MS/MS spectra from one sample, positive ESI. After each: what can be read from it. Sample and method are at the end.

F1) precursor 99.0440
53.0391,35 | 55.0549,46 C4H7+ | 56.9655,252 | 57.0341,51 C3H5O+ | 58.0293,60 |
58.0658,61 | 69.0340,971 C4H5O+ | 71.0497,542 C4H7O+ | 79.0184,73 | 79.0546,137 |
80.9930,28 | 81.0340,67 C5H5O+ | 81.0703,565 | 83.0859,51 | 87.0046,32 |
94.9395,27 | 99.0442,1000 precursor
Result: Best ion formula, uncertain: C5H7O2+. May be an in-source fragment. Retention time: 114 s.

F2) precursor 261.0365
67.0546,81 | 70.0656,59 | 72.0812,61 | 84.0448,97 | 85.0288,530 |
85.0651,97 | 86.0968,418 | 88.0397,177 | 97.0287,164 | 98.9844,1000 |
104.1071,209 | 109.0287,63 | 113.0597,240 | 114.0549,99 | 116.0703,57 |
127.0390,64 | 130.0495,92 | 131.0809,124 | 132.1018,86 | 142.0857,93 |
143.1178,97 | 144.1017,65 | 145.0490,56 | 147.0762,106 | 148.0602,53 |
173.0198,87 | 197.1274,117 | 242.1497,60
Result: Losses from the precursor: C6H10O5 to 98.9844. Fragments with one fitting formula: 130.0495 C5H8NO3+, 127.0390 C6H7O3+, 116.0703 C5H10NO2+, 114.0549 C5H8NO2+, 109.0287 C6H5O2+, 97.0287 C5H5O2+, 88.0397 C3H6NO2+, 85.0288 C4H5O2+, 67.0546 C5H7+. Retention time: 115 s.

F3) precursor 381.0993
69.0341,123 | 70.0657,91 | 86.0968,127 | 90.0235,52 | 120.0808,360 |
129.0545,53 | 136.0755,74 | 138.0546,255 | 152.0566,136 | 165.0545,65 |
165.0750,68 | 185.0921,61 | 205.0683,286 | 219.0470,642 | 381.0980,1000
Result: Losses from the precursor: C6H10O5 to 219.0470, C6H8O6 to 205.0683. Fragments with one fitting formula: 138.0546 C7H8NO2+, 136.0755 C8H10NO+, 129.0545 C6H9O3+, 120.0808 C8H10N+, 86.0968 C5H12N+, 70.0657 C4H8N+, 69.0341 C4H5O+. Often a marker: 120.0808 (phenylalanine immonium), 86.0968 (leucine or isoleucine immonium); isomers are possible. Retention time: 117 s.

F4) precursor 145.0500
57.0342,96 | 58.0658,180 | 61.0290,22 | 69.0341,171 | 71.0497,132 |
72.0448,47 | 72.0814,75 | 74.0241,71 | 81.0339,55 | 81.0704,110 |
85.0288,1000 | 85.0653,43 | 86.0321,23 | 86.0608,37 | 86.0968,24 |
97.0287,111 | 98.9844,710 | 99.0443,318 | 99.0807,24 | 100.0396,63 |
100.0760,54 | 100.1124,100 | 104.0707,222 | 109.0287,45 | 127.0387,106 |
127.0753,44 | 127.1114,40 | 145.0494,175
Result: Losses from the precursor: H2O to 127.0387, CH2O2 to 99.0443, C2H4O2 to 85.0288, C2H2O3 to 71.0497. Fragments with one fitting formula: 127.0387 C6H7O3+, 100.0396 C4H6NO2+, 99.0443 C5H7O2+, 97.0287 C5H5O2+, 85.0288 C4H5O2+, 81.0339 C5H5O+, 74.0241 C2H4NO2+, 71.0497 C4H7O+, 69.0341 C4H5O+. Retention time: 125 s.

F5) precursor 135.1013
57.0341,36 | 59.0497,58 C3H7O+ | 69.0341,74 C4H5O+ | 73.0653,1000 C4H9O+ (*CCOCC) | 74.0687,31 |
89.0600,195 C4H9O2+ | 91.0546,28 | 95.0493,62 | 107.0493,79
Result: Likely 2-(2-Ethoxyethoxy)ethanol, CCOCCOCCO (C6H14O3, [M+H]+). Likely class: Organooxygen compounds. Retention time: 125 s.
Chance of each structure for C6H14O3 [M+H]+: 2-(2-Ethoxyethoxy)ethanol, CCOCCOCCO (0.77); not listed (0.23)

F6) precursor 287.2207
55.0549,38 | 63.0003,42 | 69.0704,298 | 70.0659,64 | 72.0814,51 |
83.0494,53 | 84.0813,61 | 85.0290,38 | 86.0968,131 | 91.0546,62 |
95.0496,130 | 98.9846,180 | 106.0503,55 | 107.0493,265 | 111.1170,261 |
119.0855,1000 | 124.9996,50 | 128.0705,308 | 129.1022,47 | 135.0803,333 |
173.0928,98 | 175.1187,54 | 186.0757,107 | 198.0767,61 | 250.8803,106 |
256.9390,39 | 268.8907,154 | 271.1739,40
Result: Fragments with one fitting formula: 111.1170 C8H15+, 86.0968 C5H12N+, 84.0813 C5H10N+, 83.0494 C5H7O+, 72.0814 C4H10N+, 69.0704 C5H9+. Retention time: 123 s.

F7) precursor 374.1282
69.0340,160 C4H5O+ | 70.0656,90 | 72.0814,80 | 73.0287,54 C3H5O2+ | 73.0474,47 |
81.0339,959 C5H5O+ | 85.0287,487 C4H5O2+ | 86.0966,377 | 97.0286,186 C5H5O2+ | 99.0078,43 C4H3O3+ |
99.0439,52 C5H7O2+ | 109.0284,1000 C6H5O2+ | 115.0394,59 C5H7O3+ | 120.0805,665 | 127.0385,298 C6H7O3+ |
129.1016,50 | 130.0494,178 | 136.0756,43 | 137.0020,46 | 141.0177,926 C6H5O4+ |
145.0491,238 C6H9O4+ | 147.0762,50 | 148.0596,81 | 159.0285,133 C6H7O5+ | 163.0589,351 |
166.0854,373 C9H12NO2+ | 181.0696,297 C6H13O6+ | 312.3752,51
Result: Best ion formula, uncertain: C12H24NO12+. A better scan would help confirm this. Retention time: 116 s.

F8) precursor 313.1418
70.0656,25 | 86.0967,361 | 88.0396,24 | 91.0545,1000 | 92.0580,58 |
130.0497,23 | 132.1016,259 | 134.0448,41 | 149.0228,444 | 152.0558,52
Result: Fragments with one fitting formula: 132.1016 C6H14NO2+, 91.0545 C7H7+, 86.0967 C5H12N+. Often a marker: 91.0545 (benzyl or tropylium), 86.0967 (leucine or isoleucine immonium); isomers are possible. Retention time: 116 s.

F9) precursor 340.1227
57.0341,68 C3H5O+ | 69.0341,94 C4H5O+ | 70.0659,86 | 71.0133,784 C3H3O2+ | 74.0604,69 |
81.0340,66 C5H5O+ | 83.0496,759 C5H7O+ | 84.0448,104 | 85.0288,1000 C4H5O2+ | 86.0969,95 |
88.0395,66 | 95.0494,70 C6H7O+ | 97.0286,75 C5H5O2+ | 97.0651,240 C6H9O+ | 99.0442,76 C5H7O2+ |
111.0439,448 C6H7O2+ | 113.0237,121 C5H5O3+ | 118.0863,274 | 120.0806,250 | 125.0597,83 C7H9O2+ |
130.0502,215 | 141.0185,66 C6H5O4+ | 143.0703,274 C7H11O3+ | 148.0601,111 | 153.0538,74 C8H9O3+ |
157.0493,822 C7H9O4+ | 166.0862,108 C9H12NO2+ | 171.0647,781 C8H11O4+
Result: Best ion formula, uncertain: C12H22NO10+. Retention time: 127 s.

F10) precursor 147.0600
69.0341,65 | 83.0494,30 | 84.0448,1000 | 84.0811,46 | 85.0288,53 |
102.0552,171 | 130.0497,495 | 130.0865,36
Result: Fragments with one fitting formula: 84.0448 C4H6NO+, 69.0341 C4H5O+. Often a marker: 84.0448 (glutamate or glutamine fragment); isomers are possible. Retention time: 121 s.

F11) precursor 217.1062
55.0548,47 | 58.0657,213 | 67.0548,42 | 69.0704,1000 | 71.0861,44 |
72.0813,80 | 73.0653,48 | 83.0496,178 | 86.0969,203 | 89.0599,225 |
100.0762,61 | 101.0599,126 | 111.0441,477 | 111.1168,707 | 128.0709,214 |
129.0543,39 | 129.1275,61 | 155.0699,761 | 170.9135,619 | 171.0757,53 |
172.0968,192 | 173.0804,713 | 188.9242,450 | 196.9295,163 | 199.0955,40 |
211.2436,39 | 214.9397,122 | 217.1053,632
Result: Fragments with one fitting formula: 172.0968 C8H14NO3+, 171.0757 C7H11N2O3+, 155.0699 C8H11O3+, 129.1275 C8H17O+, 111.1168 C8H15+, 111.0441 C6H7O2+, 101.0599 C5H9O2+, 100.0762 C5H10NO+, 89.0599 C4H9O2+, 86.0969 C5H12N+, 83.0496 C5H7O+, 72.0813 C4H10N+, 69.0704 C5H9+, 58.0657 C3H8N+. Often a marker: 89.0599 (polyethylene glycol unit), 86.0969 (leucine or isoleucine immonium); isomers are possible. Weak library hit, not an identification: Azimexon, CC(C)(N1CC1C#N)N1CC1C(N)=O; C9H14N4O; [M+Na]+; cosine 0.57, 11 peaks. Retention time: 121 s.

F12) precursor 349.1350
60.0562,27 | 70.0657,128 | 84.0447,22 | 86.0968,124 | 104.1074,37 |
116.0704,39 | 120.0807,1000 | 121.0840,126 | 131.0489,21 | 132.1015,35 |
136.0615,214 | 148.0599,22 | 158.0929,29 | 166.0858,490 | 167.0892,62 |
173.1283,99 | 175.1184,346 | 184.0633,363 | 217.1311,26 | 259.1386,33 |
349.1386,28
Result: Fragments with one fitting formula: 173.1283 C8H17N2O2+, 136.0615 C5H6N5+, 120.0807 C8H10N+, 86.0968 C5H12N+, 70.0657 C4H8N+. Often a marker: 136.0615 (protonated adenine), 120.0807 (phenylalanine immonium); isomers are possible. Candidate ion formulas, none certain: C13H25N4O3S2+, score 0.08. Retention time: 114 s.

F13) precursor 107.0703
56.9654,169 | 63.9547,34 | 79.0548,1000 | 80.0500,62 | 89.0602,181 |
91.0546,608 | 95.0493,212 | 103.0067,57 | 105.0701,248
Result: Composition C4H11O3+; not identified further. A better scan would help confirm this. Much of the strong signal is not assigned to this ion. Retention time: 120 s.

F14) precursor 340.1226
57.0341,34 | 69.0340,86 C4H5O+ | 71.0133,402 C3H3O2+ | 81.0340,39 | 83.0495,433 C5H7O+ |
85.0288,606 C4H5O2+ | 86.0968,321 | 95.0494,72 C6H7O+ | 97.0285,76 C5H5O2+ | 97.0650,158 C6H9O+ |
99.0444,68 C5H7O2+ | 110.0713,34 | 111.0442,228 C6H7O2+ | 113.0236,80 C5H5O3+ | 117.0181,39 |
118.0862,1000 | 125.0599,85 C7H9O2+ | 127.0390,92 C6H7O3+ | 128.0708,65 | 130.0499,98 |
132.1018,231 | 143.0697,155 C7H11O3+ | 148.0603,91 | 153.0547,65 C8H9O3+ | 157.0490,423 C7H9O4+ |
171.0646,529 C8H11O4+ | 175.0596,32 | 218.0659,30
Result: Best ion formula, uncertain: C12H22NO10+. Retention time: 116 s.

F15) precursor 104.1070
56.9654,8 | 58.0658,110 C3H8N+ | 60.0815,145 C3H10N+ | 77.0391,8 | 86.0604,8 |
87.0444,8 | 95.0495,29 | 104.1071,1000 precursor
Result: Tentatively Choline, C[N+](C)(C)CCO or a related isomer (C5H14NO, [M]+). Likely class: Organonitrogen compounds. Retention time: 120 s.
Chance of each structure for C5H14NO [M]+: Choline, C[N+](C)(C)CCO (0.45); not listed (0.55)

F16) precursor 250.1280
59.0497,46 C3H7O+ | 69.0340,36 | 84.0448,81 C4H6NO+ | 86.0969,36 | 96.0446,37 |
98.0603,57 C5H8NO+ | 99.0443,44 C5H7O2+ | 109.0283,31 | 118.0777,36 | 126.0548,240 C6H8NO2+ |
138.0545,1000 C7H8NO2+ | 139.0583,38 | 144.0650,198 C6H10NO3+ | 149.0228,147 | 161.0957,79 |
168.0653,94 C8H10NO3+ | 186.0758,71 C8H12NO4+ | 204.0869,56 C8H14NO5+
Result: [M+H]+ of C10H19NO6; best candidate, uncertain: CCOC1OC(CO)C(O)C(O)C1NC(C)=O. Likely class: Organooxygen compounds. Retention time: 120 s.
Chance of each structure for C10H19NO6 [M+H]+: CCOC1OC(CO)C(O)C(O)C1NC(C)=O (0.65); not listed (0.35)

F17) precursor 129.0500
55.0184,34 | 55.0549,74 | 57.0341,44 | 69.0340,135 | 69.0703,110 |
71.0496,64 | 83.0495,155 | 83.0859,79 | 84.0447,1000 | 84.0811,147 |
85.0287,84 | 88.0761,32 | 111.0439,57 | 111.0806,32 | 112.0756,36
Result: Fragments with one fitting formula: 69.0703 C5H9+, 55.0549 C4H7+. Retention time: 114 s.

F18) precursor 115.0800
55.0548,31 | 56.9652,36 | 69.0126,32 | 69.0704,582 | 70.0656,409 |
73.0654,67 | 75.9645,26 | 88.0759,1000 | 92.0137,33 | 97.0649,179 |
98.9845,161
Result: No confident match or formula. Retention time: 125 s.

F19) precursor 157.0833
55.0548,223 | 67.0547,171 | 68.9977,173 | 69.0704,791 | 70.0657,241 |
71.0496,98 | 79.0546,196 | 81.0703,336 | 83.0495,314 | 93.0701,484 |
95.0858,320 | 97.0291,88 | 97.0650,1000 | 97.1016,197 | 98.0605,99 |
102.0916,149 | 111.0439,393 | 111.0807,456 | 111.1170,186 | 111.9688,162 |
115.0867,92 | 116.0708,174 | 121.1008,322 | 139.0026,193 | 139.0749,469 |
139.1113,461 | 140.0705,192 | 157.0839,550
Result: Fragments with one fitting formula: 116.0708 C5H10NO2+, 115.0867 C5H11N2O+, 111.0439 C6H7O2+, 98.0605 C5H8NO+, 83.0495 C5H7O+. Retention time: 118 s.

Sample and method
Organisms in the study include: Bacteria, Fungi
Acquired on: Q Exactive Plus
Material: building material coupon swab
Setting: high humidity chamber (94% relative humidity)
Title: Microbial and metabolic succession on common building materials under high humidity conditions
